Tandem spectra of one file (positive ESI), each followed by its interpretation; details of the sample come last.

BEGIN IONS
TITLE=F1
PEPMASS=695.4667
695.468 26 C39H68O8P+ (precursor)
600.505 25
599.502 71 C39H67O4+
598.489 51
597.488 100 C39H65O4+
523.450 15
337.261 18
263.225 11
262.239 22
261.205 12 C14H29O4+
END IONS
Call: Tentative composition C39H68O8P+. Retention 420 s.

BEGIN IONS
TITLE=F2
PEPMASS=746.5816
567.517 45
566.512 100 C35H68NO4+
561.486 27
549.504 25
548.502 66 C35H66NO3+
294.267 43
277.240 68 C18H31NO+•
276.255 45
272.244 68
259.227 47 C15H31O3+
END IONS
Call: A weak lead: HexCer 35:1;O4, C41H79NO10, [M+H]+. Retention 389 s.

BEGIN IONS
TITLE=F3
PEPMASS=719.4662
719.465 35 C39H69NaO8P+ (precursor)
622.488 42
621.486 95 C39H66NaO4+
601.514 13
600.506 28
599.502 100 C37H68NaO4+
575.502 25
561.485 19
263.220 16 C14H31O4+
120.941 20
END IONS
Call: Tentative composition C39H69NaO8P+. Retention 399 s.

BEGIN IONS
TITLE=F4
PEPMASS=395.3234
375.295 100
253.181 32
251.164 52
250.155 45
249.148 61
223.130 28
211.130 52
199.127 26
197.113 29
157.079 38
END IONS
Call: No confident formula. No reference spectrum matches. Retention 392 s.

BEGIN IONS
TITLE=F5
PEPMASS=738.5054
738.507 45 C39H74NNaO8P+ (precursor)
736.535 100
619.469 35
601.518 92 C37H70NaO4+
598.488 27
597.485 55 C37H66NaO4+
575.503 28
303.221 32
163.987 70
120.940 28
END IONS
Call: Composition C39H74NNaO8P+; not identified further. Class: Glycerophospholipids. Another ion of the same compound would help confirm this. Retention 419 s.

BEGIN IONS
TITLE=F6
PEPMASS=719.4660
719.462 42 C39H69NaO8P+ (precursor)
622.491 49 C39H67NaO4+•
621.485 87 C39H66NaO4+
601.512 16
600.505 28
599.503 100 C37H68NaO4+
575.500 29
561.485 21
120.940 27
95.056 13
END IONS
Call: Tentative composition C39H69NaO8P+. Retention 400 s.

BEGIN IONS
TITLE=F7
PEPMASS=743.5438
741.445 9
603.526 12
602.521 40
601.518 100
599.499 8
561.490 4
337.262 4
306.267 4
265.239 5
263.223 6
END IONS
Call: Tentative composition C41H77NO8P+. The selected precursor is its M+1 isotope peak. Retention 417 s.

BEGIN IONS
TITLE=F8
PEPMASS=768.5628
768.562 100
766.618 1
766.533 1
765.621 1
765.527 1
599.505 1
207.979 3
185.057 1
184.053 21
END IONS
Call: Tentative composition C43H78NO10+. A better scan would help confirm this. Retention 390 s.

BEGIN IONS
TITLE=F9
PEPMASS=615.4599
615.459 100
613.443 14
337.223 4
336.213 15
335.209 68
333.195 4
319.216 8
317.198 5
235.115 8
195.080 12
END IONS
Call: Tentative formulas, best first: C33H63N2O8+ (76% of fragment height). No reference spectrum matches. Retention 403 s.

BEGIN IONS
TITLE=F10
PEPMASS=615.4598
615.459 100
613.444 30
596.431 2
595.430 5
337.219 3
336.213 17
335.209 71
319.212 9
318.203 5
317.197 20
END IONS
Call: Tentative formulas, best first: C33H63N2O8+ (75% of fragment height). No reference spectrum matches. Retention 392 s.

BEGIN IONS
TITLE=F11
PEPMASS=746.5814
567.515 43
566.512 100 C35H68NO4+
549.505 25
548.502 54 C35H66NO3+
294.267 71
282.265 30
277.241 32 C18H31NO+•
276.255 68
272.245 49
259.227 39 C15H31O3+
END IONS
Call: A weak lead: HexCer 35:1;O4, C41H79NO10, [M+H]+. Retention 391 s.

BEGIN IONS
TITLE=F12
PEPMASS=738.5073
738.511 33 C39H74NNaO8P+ (precursor)
736.536 100
695.464 17 C37H69NaO8P+
602.522 15
601.518 56 C37H70NaO4+
598.490 19
597.484 36 C37H66NaO4+
575.503 29
163.986 55
120.940 23
END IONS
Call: Tentative composition C39H74NNaO8P+. Retention 414 s.

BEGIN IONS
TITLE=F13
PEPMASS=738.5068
738.507 52 C39H74NNaO8P+ (precursor)
696.467 18
695.464 35 C37H69NaO8P+
601.518 38 C37H70NaO4+
598.490 31
597.486 59
576.506 20
575.500 44
163.987 100
120.940 36
END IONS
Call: Likely the lipid PE 34:2 (C39H74NO8P, [M+Na]+). Another ion of the same compound would help confirm this. Retention 410 s.

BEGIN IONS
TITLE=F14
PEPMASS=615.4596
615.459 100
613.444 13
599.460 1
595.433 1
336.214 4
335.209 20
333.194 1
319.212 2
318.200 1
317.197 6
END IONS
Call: Tentative formulas, best first: C33H63N2O8+ (95% of fragment height). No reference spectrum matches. Retention 390 s.

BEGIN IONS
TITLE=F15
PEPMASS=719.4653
719.466 42
622.489 36
621.483 84 C39H66NaO4+
601.511 19
600.505 31
599.503 100 C37H68NaO4+
575.501 10
561.484 16 C34H66NaO4+
263.223 11 C14H31O4+
120.940 14
END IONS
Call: Tentative composition C39H69NaO8P+. Retention 396 s.

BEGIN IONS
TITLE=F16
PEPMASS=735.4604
695.465 44
639.498 41 C39H68NaO5+
620.475 40
619.469 90
598.488 36
597.485 100 C37H66NaO4+
575.504 51
303.219 75
163.986 81
120.941 44
END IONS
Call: Tentative composition C39H69NaO9P+. A better scan would help confirm this. Retention 418 s.

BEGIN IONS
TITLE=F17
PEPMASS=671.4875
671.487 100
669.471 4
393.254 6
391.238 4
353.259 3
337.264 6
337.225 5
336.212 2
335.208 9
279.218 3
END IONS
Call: No confident formula. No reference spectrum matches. Retention 418 s.

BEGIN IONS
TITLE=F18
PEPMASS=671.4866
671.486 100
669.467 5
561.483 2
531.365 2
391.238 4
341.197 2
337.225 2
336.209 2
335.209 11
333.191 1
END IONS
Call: No confident formula. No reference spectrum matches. Retention 414 s.

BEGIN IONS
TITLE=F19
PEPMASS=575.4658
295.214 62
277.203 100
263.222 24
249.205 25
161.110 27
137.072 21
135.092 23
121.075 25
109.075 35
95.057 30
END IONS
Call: Fragments with one fitting formula: 135.092 C8H11N2+, 121.075 C7H9N2+. No confident formula. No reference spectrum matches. Retention 390 s.

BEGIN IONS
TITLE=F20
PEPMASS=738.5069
738.506 62 C39H74NNaO8P+ (precursor)
695.466 36 C37H69NaO8P+
601.517 28 C37H70NaO4+
599.500 23 C37H68NaO4+
598.487 28
597.484 72 C37H66NaO4+
576.509 21
575.502 47
163.987 100
120.940 41
END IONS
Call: Likely the lipid PE 34:2 (C39H74NO8P, [M+Na]+). Another ion of the same compound would help confirm this. Retention 408 s.

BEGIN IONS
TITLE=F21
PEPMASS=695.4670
695.469 23
600.504 11
599.500 37 C39H67O4+
598.491 51
597.486 100 C39H65O4+
541.457 12
523.449 10
337.263 10
263.223 9 C14H31O4+
261.205 11 C14H29O4+
END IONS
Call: Tentative composition C39H68O8P+. Retention 416 s.

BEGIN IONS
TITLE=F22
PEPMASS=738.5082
738.507 65
695.463 40 C37H69NaO8P+
601.518 19 C37H70NaO4+
599.499 31 C37H68NaO4+
598.486 28
597.484 80 C37H66NaO4+
576.504 24
575.502 51
163.986 100
120.940 44
END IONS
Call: Likely the lipid PE 34:2 (C39H74NO8P, [M+Na]+). Another ion of the same compound would help confirm this. Retention 407 s.

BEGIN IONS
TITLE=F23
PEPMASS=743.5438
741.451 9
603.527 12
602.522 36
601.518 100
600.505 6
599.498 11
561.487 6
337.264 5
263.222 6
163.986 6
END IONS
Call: Tentative composition C41H77NO8P+. Class: Glycerophospholipids. The selected precursor is its M+1 isotope peak. Retention 412 s.

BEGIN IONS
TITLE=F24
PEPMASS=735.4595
717.453 25
695.465 40
620.472 24
619.470 52
598.490 24
597.485 100 C37H66NaO4+
575.503 57
303.221 49
163.986 99
120.940 34
END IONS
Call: Tentative composition C39H69NaO9P+. A better scan would help confirm this. Retention 420 s.

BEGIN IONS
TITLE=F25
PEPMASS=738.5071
738.507 63 C39H74NNaO8P+ (precursor)
695.466 44 C37H69NaO8P+
602.522 19
601.520 71
598.486 35
597.484 70 C37H66NaO4+
576.506 20
575.503 54
163.987 100
120.940 37
END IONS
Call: Likely the lipid PE 34:2 (C39H74NO8P, [M+Na]+). Another ion of the same compound would help confirm this. Retention 411 s.

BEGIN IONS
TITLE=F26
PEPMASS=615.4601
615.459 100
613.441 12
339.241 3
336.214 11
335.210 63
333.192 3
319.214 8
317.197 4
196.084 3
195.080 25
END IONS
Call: Tentative formulas, best first: C33H63N2O8+ (86% of fragment height). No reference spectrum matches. Retention 405 s.

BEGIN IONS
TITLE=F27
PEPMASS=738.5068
738.506 54 C39H74NNaO8P+ (precursor)
695.465 35 C37H69NaO8P+
602.521 22
601.518 74 C37H70NaO4+
598.489 26
597.485 65
576.507 19
575.503 43
163.987 100
120.940 38
END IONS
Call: Likely the lipid PE 34:2 (C39H74NO8P, [M+Na]+). Another ion of the same compound would help confirm this. Retention 412 s.

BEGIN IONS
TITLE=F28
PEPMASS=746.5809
567.516 45
566.512 100 C35H68NO4+
561.486 32
549.505 29
548.502 71 C35H66NO3+
294.267 66
277.240 63 C18H31NO+•
276.255 63
272.245 63
259.228 53 C15H31O3+
END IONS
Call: A weak lead: HexCer 35:1;O4, C41H79NO10, [M+H]+. Retention 390 s.

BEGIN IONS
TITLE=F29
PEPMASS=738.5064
738.508 45 C39H74NNaO8P+ (precursor)
736.537 43
695.463 33 C37H69NaO8P+
619.469 48
601.518 100 C37H70NaO4+
598.490 35
597.486 78
575.502 45
163.986 83
120.940 46
END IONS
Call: Likely the lipid PE 34:2 (C39H74NO8P, [M+Na]+). Another ion of the same compound would help confirm this. Retention 416 s.

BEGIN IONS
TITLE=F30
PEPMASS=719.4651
719.465 46 C39H69NaO8P+ (precursor)
622.491 49
621.485 100 C39H66NaO4+
601.511 18
600.504 32
599.504 59 C37H68NaO4+
439.217 8
280.250 8
263.224 12
120.940 16
END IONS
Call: Tentative composition C39H69NaO8P+. Retention 387 s.

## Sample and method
Source: Coprinellus micaceus
Acquired on: impact HD
Sample: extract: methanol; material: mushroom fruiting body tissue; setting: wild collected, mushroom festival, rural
Project: Mount Pisgah Mushrooms 2019 Samples
